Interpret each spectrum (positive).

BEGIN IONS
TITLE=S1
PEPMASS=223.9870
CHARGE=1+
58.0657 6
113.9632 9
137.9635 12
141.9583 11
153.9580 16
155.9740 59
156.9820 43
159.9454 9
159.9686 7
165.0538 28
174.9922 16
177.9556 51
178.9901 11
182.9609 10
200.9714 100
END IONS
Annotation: Reads as inorganic or metal-containing ion. Elutes at 20.2 min.

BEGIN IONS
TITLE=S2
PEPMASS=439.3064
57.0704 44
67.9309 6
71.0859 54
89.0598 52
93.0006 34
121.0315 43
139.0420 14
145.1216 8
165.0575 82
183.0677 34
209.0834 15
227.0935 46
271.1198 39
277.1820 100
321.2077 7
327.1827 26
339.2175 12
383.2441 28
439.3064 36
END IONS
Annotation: Precursor loses C4H8 to 383.2441. By mass alone: 89.0598 C4H9O2+, 71.0859 C5H11+, 57.0704 C4H9+. Tentative formulas, best first: C22H47O6S+, score 0.19. Elutes at 20.2 min.

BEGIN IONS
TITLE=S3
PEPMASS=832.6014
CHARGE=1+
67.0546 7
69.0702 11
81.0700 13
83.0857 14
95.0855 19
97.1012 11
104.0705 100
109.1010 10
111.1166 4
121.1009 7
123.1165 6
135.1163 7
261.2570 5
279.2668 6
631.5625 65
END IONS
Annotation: By mass alone: 135.1163 C10H15+, 123.1165 C9H15+, 121.1009 C9H13+, 109.1010 C8H13+, 104.0705 C4H10NO2+, 97.1012 C7H13+, 95.0855 C7H11+, 83.0857 C6H11+, 81.0700 C6H9+, 69.0702 C5H9+, 67.0546 C5H7+. Elutes at 20.2 min.

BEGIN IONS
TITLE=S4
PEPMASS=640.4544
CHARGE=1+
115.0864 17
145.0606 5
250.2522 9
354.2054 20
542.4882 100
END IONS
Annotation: Best ion formula, uncertain: C34H67NNaO6S+. Elutes at 20.2 min.
Annotated peaks: 250.2522 C17H32N+; 354.2054 C17H33NNaO3S+; 542.4882 C34H65NNaO2+ loss of H2O4S
Structure candidates for C34H67NO6S [M+Na]+, most likely first: Flavocristamide A, CC(C)CCCCCCCCCC=CC(O)C(CS(=O)(=O)O)NC(=O)CC(O)CCCCCCCCCCCC(C)C (0.38); not listed (0.62)

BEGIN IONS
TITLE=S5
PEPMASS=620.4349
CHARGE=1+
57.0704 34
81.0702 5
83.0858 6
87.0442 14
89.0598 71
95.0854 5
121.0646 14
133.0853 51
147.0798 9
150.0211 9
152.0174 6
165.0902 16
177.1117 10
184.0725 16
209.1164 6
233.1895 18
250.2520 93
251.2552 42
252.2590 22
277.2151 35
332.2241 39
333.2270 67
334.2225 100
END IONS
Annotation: Best ion formula, uncertain: C32H62NO10+. Elutes at 20.2 min.
Annotated peaks: 57.0704 C4H9+; 81.0702 C6H9+; 83.0858 C6H11+; 87.0442 C4H7O2+; 89.0598 C4H9O2+; 95.0854 C7H11+; 121.0646 C8H9O+; 133.0853 C6H13O3+; 147.0798 C10H11O+; 165.0902 C10H13O2+; 177.1117 C8H17O4+; 184.0725 C9H12O4+•; 209.1164 C12H17O3+; 233.1895 C16H25O+; 250.2520 C17H32N+; 277.2151 C18H29O2+; 333.2270 C17H33O6+; 334.2225 C16H32NO6+

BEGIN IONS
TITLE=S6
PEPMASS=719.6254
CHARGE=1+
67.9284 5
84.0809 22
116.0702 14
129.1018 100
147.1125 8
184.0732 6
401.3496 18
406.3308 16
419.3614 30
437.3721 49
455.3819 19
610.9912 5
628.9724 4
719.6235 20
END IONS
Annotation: Tentatively CCCCCCCC=CCCCCCCCC(=O)OC(CCCC=CCCCCCCCC)CCCCCCCC(=O)NC(CCCN)C(=O)O or a related isomer (C44H82N2O5, [M+H]+). Likely class: Carboxylic acids and derivatives. Elutes at 20.3 min.
Annotated peaks: 84.0809 C5H10N+; 116.0702 C5H10NO2+; 129.1018 C6H13N2O+; 147.1125 C6H15N2O2+; 406.3308 C25H44NO3+; 419.3614 C26H47N2O2+; 437.3721 C26H49N2O3+; 455.3819 C26H51N2O4+; 719.6235 precursor

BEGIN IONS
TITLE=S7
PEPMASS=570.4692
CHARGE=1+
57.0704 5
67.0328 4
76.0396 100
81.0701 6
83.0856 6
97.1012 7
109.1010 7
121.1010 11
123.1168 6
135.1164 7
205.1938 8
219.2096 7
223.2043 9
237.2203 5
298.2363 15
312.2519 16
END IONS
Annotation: Likely formula C33H63NO6 ([M+H]+, ion C33H64NO6+). Elutes at 20.3 min.
Annotated peaks: 57.0704 C4H9+; 76.0396 C2H6NO2+; 81.0701 C6H9+; 83.0856 C6H11+; 97.1012 C7H13+; 109.1010 C8H13+; 121.1010 C9H13+; 123.1168 C9H15+; 135.1164 C10H15+; 205.1938 C15H25+; 219.2096 C16H27+; 223.2043 C15H27O+; 237.2203 C16H29O+; 298.2363 C17H32NO3+; 312.2519 C18H34NO3+

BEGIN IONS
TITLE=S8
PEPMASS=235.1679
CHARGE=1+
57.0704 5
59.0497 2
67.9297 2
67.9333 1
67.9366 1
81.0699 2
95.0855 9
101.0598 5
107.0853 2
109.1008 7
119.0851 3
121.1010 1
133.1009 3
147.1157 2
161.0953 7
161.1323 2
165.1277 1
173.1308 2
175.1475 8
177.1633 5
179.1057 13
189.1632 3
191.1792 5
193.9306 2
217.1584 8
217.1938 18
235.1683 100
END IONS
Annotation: Likely formula C15H22O2 ([M+H]+, ion C15H23O2+). Elutes at 20.3 min.
Annotated peaks: 57.0704 C4H9+; 59.0497 C3H7O+; 81.0699 C6H9+; 95.0855 C7H11+; 101.0598 C5H9O2+; 107.0853 C8H11+; 109.1008 C8H13+; 119.0851 C9H11+; 121.1010 C9H13+; 133.1009 C10H13+; 147.1157 C11H15+ loss of C4H8O2; 161.0953 C11H13O+ loss of C4H10O; 161.1323 C12H17+ loss of C3H6O2; 165.1277 C11H17O+ loss of C4H6O; 175.1475 C13H19+ loss of C2H4O2; 177.1633 C13H21+ loss of C2H2O2; 179.1057 C11H15O2+ loss of C4H8; 189.1632 C14H21+ loss of CH2O2; 191.1792 C14H23+ loss of CO2; 217.1584 C15H21O+ loss of H2O; 235.1683 precursor

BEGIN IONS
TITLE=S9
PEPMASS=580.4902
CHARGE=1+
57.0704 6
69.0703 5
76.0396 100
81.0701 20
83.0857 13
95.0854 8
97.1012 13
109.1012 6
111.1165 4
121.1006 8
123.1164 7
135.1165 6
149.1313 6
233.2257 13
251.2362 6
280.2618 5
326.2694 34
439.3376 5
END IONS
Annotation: Tentatively 2-[9-[(Z)-hexadec-9-enoyl]oxyheptadecanoylamino]acetic acid, CCCCCCC=CCCCCCCCC(=O)OC(CCCCCCCC)CCCCCCCC(=O)NCC(=O)O or a related isomer (C35H65NO5, [M+H]+). Likely class: Carboxylic acids and derivatives. Elutes at 20.3 min.
Annotated peaks: 57.0704 C4H9+; 69.0703 C5H9+; 76.0396 C2H6NO2+; 81.0701 C6H9+; 83.0857 C6H11+; 95.0854 C7H11+; 97.1012 C7H13+; 109.1012 C8H13+; 111.1165 C8H15+; 121.1006 C9H13+; 123.1164 C9H15+; 135.1165 C10H15+; 149.1313 C11H17+; 233.2257 C17H29+; 251.2362 C17H31O+; 280.2618 C18H34NO+; 326.2694 C19H36NO3+
Structure candidates for C35H65NO5 [M+H]+, most likely first: 2-[9-[(Z)-hexadec-9-enoyl]oxyheptadecanoylamino]acetic acid, CCCCCCC=CCCCCCCCC(=O)OC(CCCCCCCC)CCCCCCCC(=O)NCC(=O)O (0.11); 2-[8-[(Z)-heptadec-9-enoyl]oxyhexadecanoylamino]acetic acid, CCCCCCCC=CCCCCCCCC(=O)OC(CCCCCCCC)CCCCCCC(=O)NCC(=O)O (0.07); not listed (0.82)

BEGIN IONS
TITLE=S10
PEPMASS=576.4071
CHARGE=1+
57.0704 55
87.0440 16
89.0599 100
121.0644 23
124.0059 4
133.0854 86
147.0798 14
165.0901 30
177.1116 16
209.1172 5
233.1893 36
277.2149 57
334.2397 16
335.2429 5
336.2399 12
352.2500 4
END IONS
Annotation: Tentatively Anapoe-X-114, CC(C)(C)CC(C)(C)c1ccc(OCCOCCOCCOCCOCCOCCOCCOCCO)cc1 (C30H54O9, [M+NH4]+). Elutes at 20.3 min.
Annotated peaks: 57.0704 C4H9+; 87.0440 C4H7O2+; 89.0599 C4H9O2+; 121.0644 C8H9O+; 133.0854 C6H13O3+; 147.0798 C10H11O+; 165.0901 C10H13O2+; 177.1116 C8H17O4+; 209.1172 C12H17O3+; 233.1893 C16H25O+; 277.2149 C18H29O2+
Structure candidates for C30H54O9 [M+NH4]+, most likely first: Anapoe-X-114, CC(C)(C)CC(C)(C)c1ccc(OCCOCCOCCOCCOCCOCCOCCOCCO)cc1 (0.51); CCCCCCCCc1ccc(OCCOCCOCCOCCOCCOCCOCCOCCO)cc1 (0.11); not listed (0.38)

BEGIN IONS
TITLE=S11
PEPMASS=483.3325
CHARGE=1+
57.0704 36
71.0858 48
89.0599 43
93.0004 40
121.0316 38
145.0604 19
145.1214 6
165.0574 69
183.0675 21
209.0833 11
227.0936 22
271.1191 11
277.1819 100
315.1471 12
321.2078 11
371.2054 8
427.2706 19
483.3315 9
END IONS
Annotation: Precursor loses C4H8 to 427.2706. By mass alone: 145.0604 C5H9N2O3+, 89.0599 C4H9O2+, 71.0858 C5H11+, 57.0704 C4H9+. Tentative formulas, best first: C26H48N2O4P+, score 0.10; C24H51O7S+, score 0.10. Elutes at 20.3 min.

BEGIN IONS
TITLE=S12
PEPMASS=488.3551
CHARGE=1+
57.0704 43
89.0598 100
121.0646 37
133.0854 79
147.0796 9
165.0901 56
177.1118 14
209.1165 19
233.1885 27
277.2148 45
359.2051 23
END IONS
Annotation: Likely CC(C)(C)CC(C)(C)c1ccc(OCCOCCOCCOCCOCCOCCO)cc1 (C26H46O7, [M+NH4]+). Elutes at 20.3 min.
Annotated peaks: 57.0704 C4H9+; 121.0646 C8H9O+; 147.0796 C10H11O+; 165.0901 C10H13O2+; 209.1165 C12H17O3+; 359.2051 C18H31O7+
Structure candidates for C26H46O7 [M+NH4]+, most likely first: CC(C)(C)CC(C)(C)c1ccc(OCCOCCOCCOCCOCCOCCO)cc1 (0.77); not listed (0.23)

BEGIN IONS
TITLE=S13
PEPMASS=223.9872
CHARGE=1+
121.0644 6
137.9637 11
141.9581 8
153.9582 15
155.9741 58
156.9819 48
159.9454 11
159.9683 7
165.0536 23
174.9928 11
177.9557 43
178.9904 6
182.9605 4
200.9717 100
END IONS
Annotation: Reads as inorganic or metal-containing ion. Elutes at 20.4 min.

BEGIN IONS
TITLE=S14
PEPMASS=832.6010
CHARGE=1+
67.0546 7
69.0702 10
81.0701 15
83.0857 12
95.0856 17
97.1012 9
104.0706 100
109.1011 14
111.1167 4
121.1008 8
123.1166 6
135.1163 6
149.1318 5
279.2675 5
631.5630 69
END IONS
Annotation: By mass alone: 135.1163 C10H15+, 123.1166 C9H15+, 121.1008 C9H13+, 109.1011 C8H13+, 104.0706 C4H10NO2+, 97.1012 C7H13+, 95.0856 C7H11+, 83.0857 C6H11+, 81.0701 C6H9+, 69.0702 C5H9+, 67.0546 C5H7+. Elutes at 20.4 min.

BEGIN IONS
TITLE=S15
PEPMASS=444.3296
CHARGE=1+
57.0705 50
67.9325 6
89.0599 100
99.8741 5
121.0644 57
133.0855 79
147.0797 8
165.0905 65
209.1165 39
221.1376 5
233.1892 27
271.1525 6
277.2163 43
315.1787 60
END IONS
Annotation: Likely CC(C)(C)CC(C)(C)c1ccc(OCCOCCOCCOCCOCCO)cc1 (C24H42O6, [M+NH4]+). Elutes at 20.4 min.
Annotated peaks: 57.0705 C4H9+; 121.0644 C8H9O+; 147.0797 C10H11O+; 165.0905 C10H13O2+; 209.1165 C12H17O3+; 233.1892 C16H25O+; 271.1525 C14H23O5+; 315.1787 C16H27O6+
Structure candidates for C24H42O6 [M+NH4]+, most likely first: CC(C)(C)CC(C)(C)c1ccc(OCCOCCOCCOCCOCCO)cc1 (0.76); not listed (0.24)

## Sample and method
Sample origin: Postechiella marina
MS platform: Q Exactive Plus
Preparation in this study: Bacterial metabolite extracts analysed on a Q Exactive Plus LC-MS/MS.
Material: bacterial metabolite extract
Setting: Wadden Sea isolate
Title: microbeMASST submission MPI Bremen
